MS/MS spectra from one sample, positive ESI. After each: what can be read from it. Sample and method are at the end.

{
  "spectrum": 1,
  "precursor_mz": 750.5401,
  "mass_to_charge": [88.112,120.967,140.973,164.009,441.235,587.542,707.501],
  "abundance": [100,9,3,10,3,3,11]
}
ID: Likely the lipid PE O-36:3 (C41H78NO7P, [M+Na]+). Confidence 0.80. The spectrum may be mixed. tR 903 s. CE 30.

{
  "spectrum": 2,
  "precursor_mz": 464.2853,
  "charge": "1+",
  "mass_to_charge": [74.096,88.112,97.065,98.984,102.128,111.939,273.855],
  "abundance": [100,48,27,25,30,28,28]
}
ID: Tentative composition C22H42NO9+. Another ion of the same compound would help confirm this. Confidence 0.84. The spectrum may be mixed. tR 902 s. CE 30.

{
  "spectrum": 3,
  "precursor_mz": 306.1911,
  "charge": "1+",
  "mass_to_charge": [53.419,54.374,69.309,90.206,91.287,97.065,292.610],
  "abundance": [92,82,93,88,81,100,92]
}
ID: Tentative composition C14H28NO6+. This scan alone may not settle the call. Much of the strong signal is not assigned to this ion. tR 902 s. CE 30.

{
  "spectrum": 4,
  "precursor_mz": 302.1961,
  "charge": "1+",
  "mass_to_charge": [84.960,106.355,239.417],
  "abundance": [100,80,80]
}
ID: Tentative composition C15H28NO5+. This scan alone may not settle the call. Much of the strong signal is not assigned to this ion. tR 902 s. CE 30.

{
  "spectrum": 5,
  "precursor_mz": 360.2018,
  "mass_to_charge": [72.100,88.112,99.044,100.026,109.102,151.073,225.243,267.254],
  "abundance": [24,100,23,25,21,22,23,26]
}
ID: Tentative composition C17H30NO7+. Another ion of the same compound would help confirm this. The spectrum may be mixed. tR 903 s. CE 30.

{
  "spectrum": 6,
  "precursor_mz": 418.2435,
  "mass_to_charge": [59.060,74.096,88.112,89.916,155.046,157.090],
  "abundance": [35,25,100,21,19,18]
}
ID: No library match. No formula scored well. Low-mass fragments fit 88.112 C5H14N+, 59.060 C2H7N2+. The spectrum may be mixed. tR 901 s. CE 30.

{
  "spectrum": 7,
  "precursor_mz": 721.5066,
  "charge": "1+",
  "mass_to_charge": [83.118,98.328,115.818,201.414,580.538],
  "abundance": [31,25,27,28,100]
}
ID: Tentative composition C44H70N2O4P+. Another ion of the same compound would help confirm this. Much of the strong signal is not assigned to this ion. tR 904 s. CE 30.

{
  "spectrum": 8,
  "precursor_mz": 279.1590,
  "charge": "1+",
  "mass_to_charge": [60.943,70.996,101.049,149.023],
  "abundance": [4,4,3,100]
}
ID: Tentative composition C16H23O4+. Likely class: Benzene and substituted derivatives. Confidence 0.89. tR 902 s. CE 30.
Structure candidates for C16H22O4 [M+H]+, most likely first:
Dibutyl phthalate, CCCCOC(=O)c1ccccc1C(=O)OCCCC: 0.26
Diisobutyl phthalate, CC(C)COC(=O)c1ccccc1C(=O)OCC(C)C: 0.06
Octyl hydrogen phthalate, CCCCCCCCOC(=O)c1ccccc1C(=O)O: 0.04
none of these: 0.64

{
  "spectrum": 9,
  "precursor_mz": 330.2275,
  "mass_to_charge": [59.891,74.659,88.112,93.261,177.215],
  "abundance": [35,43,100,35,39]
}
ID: Tentative composition C17H32NO5+. Much of the strong signal is not assigned to this ion. tR 901 s. CE 30.

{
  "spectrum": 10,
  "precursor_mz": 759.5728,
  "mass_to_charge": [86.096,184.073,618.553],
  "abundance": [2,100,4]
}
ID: Likely the lipid PC 34:2 (C42H80NO8P, [M+H]+). The selected precursor is its M+1 isotope peak. Confidence 0.88. The spectrum may be mixed. tR 902 s. CE 30.

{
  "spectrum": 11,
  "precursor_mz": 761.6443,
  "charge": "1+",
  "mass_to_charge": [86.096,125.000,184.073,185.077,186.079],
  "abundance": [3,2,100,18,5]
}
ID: Lipid SM 38:1;O2 (C43H87N2O6P, [M+H]+); chains and positions are not fixed. The selected precursor is its M+2 isotope peak. Confidence 0.90. tR 903 s. CE 30.

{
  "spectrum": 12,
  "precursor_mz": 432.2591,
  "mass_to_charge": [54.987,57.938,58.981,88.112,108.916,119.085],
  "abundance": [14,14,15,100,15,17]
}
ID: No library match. No formula scored well. Low-mass fragments fit 119.085 C9H11+, 88.112 C5H14N+. The spectrum may be mixed. tR 903 s. CE 30.

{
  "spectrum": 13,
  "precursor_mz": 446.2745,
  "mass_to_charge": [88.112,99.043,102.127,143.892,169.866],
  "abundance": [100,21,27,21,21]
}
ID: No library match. No formula scored well. Low-mass fragments fit 102.127 C6H16N+, 88.112 C5H14N+. The spectrum may be mixed. tR 903 s. CE 30.

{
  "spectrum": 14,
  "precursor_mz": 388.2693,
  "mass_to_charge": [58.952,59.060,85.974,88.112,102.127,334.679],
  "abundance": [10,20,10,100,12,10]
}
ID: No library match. Ranked ion formulas (unconfirmed): C20H38NO6+ 0.13. Low-mass fragments fit 88.112 C5H14N+, 59.060 C2H7N2+. The spectrum may be mixed. tR 902 s. CE 30.

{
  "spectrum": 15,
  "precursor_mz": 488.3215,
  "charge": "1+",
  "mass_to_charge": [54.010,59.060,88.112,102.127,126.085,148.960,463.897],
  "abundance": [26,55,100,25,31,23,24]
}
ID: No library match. No formula scored well. Low-mass fragments fit 102.127 C6H16N+, 88.112 C5H14N+, 59.060 C2H7N2+. The spectrum may be mixed. tR 901 s. CE 30.

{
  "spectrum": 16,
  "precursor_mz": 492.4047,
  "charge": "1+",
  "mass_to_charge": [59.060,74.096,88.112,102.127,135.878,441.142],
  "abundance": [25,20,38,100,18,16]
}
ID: Tentative composition C30H54NO4+. Confidence 0.80. The spectrum may be mixed. tR 901 s. CE 30.

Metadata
Species: Caenorhabditis elegans
Instrument: Thermo Orbitrap ID-X Tribrid
Time: day 1 adult
Genotype: osm-8(dr170) mutant
Medium: NGM plates with OP50, 51 mM NaCl
Material: whole worms (day 1 adults)
Method: positive mode lipidomics, C18
Sample: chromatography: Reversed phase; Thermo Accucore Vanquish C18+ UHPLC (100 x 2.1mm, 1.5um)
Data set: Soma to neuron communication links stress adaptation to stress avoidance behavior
